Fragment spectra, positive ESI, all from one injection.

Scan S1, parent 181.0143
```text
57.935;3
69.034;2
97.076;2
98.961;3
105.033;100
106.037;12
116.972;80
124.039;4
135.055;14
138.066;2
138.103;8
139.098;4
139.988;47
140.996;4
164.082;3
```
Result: Reads as inorganic or metal-containing ion. Estimated probability 0.80. It comes off at 574 s.

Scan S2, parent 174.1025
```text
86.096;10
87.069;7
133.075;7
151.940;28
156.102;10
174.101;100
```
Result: Fragments with one fitting formula: 133.075 C8H9N2+, 86.096 C5H12N+. It comes off at 574 s.

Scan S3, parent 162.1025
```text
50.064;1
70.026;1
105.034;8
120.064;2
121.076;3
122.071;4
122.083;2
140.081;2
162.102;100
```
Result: Ion formula C9H12N3+; adduct and structure open. A better scan would help confirm this. It comes off at 577 s.

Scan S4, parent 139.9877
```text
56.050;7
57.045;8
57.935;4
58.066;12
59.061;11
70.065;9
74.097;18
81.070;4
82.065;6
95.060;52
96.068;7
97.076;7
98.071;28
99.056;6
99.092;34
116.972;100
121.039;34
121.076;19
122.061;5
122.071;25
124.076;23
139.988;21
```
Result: No confident match or formula. It comes off at 580 s.

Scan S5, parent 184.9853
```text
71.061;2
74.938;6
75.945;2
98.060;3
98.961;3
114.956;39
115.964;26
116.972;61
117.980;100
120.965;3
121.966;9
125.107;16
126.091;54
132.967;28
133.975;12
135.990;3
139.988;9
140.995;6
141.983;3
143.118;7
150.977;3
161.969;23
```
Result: Reads as inorganic or metal-containing ion. Estimated probability 0.80. It comes off at 581 s.

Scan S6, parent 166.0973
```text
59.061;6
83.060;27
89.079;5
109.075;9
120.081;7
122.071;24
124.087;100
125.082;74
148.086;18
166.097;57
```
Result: Losses from the precursor: H2O to 148.086, C2H2O to 124.087. Main product ions: 124.087 C6H10N3+, 122.071 C6H8N3+, 83.060 C4H7N2+. C8H12N3O+; most likely C8H11N3O as [M+H]+. No structure assigned. Estimated probability 0.88. It comes off at 595 s.
Chance of each structure for C8H11N3O [M+H]+: N-(2,5-dimethylpyrimidin-4-yl)acetamide, CC(=O)Nc1nc(C)ncc1C (in silico) (0.09); CC(=O)Nc1cnc(C)nc1C (in silico) (0.04); CC(=O)Nc1nc(C)cnc1C (in silico) (0.04); something else (0.83)

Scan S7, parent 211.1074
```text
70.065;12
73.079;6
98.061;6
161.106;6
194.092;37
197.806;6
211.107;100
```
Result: Ion formula C10H15N2O3+; adduct and structure open. A better scan would help confirm this. It comes off at 596 s.

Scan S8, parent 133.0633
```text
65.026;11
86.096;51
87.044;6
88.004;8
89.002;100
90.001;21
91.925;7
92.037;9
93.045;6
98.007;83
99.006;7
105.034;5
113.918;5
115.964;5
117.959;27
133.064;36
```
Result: Fragments with one fitting formula: 93.045 C5H5N2+, 86.096 C5H12N+. It comes off at 598 s.

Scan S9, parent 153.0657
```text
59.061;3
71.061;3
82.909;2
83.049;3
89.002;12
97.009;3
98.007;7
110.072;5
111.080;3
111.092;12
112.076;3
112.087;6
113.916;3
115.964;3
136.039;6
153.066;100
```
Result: Losses from the precursor: NH3 to 136.039. Fragment formulas: 136.039 C7H6NO2+, 83.049 C5H7O+, 71.061 C3H7N2+. C7H9N2O2+; most likely C7H8N2O2 as [M+H]+. No structure assigned. It comes off at 600 s.

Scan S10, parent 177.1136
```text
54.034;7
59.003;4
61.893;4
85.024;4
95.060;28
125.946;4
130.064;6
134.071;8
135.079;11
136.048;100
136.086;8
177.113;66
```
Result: Tentative composition C9H13N4+. A better scan would help confirm this. It comes off at 602 s.

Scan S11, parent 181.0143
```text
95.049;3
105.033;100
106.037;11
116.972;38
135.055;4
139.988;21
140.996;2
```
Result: Reads as inorganic or metal-containing ion. Estimated probability 0.80. It comes off at 605 s.

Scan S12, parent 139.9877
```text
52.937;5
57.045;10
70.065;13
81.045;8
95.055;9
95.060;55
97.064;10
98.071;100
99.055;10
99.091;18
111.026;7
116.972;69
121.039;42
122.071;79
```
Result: No confident match or formula. It comes off at 611 s.

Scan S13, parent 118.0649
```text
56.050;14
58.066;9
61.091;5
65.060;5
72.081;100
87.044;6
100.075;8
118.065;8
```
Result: Ion formula C8H8N+; adduct and structure open. A better scan would help confirm this. It comes off at 612 s.

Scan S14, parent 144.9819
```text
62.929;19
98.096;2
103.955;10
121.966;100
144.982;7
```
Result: Reads as inorganic or metal-containing ion. Estimated probability 0.80. It comes off at 612 s.

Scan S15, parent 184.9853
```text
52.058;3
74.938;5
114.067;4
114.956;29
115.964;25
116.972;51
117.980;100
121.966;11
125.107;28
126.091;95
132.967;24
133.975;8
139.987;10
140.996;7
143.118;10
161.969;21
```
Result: Reads as inorganic or metal-containing ion. Estimated probability 0.80. It comes off at 613 s.

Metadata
Organism or sample type: Homo sapiens
Instrument: Q Exactive
Study design: Urine from children with or without type 1 diabetes and with normal weight or overweight was profiled by untargeted LC-MS/MS. The dataset served as a test set for Ion Identity Molecular Networking. Solvent blanks were included.
Sample: material: urine; method: C18 RP-UHPLC, positive mode, Q Exactive; clinical group: type 1 diabetes, overweight
Data set: IIN - Seed Urine Data
